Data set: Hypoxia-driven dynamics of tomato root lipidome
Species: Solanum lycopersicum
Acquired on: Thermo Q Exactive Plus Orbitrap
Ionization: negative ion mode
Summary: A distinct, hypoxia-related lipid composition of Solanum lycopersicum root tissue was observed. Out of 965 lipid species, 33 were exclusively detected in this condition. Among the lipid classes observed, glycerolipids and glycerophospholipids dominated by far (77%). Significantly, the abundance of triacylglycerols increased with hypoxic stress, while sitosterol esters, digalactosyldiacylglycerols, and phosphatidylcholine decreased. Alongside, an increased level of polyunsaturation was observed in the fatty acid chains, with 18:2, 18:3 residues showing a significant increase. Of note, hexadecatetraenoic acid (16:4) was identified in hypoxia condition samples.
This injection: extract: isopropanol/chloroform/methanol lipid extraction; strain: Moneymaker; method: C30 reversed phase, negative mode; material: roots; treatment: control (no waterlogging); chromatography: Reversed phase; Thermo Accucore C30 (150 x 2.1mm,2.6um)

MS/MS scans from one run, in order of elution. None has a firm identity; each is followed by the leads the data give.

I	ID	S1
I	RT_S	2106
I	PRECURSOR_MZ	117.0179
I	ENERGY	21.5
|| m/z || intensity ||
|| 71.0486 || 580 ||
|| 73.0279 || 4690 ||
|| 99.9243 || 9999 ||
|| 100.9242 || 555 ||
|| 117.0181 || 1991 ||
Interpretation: Likely inorganic or metal-containing ion. The spectrum may be mixed.

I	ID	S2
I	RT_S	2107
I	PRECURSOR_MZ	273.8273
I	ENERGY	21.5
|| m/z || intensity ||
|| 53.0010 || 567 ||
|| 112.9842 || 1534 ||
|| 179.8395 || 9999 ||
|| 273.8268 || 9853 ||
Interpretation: Likely inorganic or metal-containing ion. This scan alone may not settle the call.

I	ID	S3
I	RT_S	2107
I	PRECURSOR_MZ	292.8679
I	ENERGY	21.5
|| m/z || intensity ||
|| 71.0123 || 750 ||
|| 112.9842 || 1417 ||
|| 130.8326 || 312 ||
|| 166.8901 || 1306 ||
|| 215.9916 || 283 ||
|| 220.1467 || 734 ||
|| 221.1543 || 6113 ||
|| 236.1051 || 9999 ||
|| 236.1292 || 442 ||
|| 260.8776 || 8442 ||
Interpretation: Likely inorganic or metal-containing ion. This scan alone may not settle the call. The spectrum may be mixed.
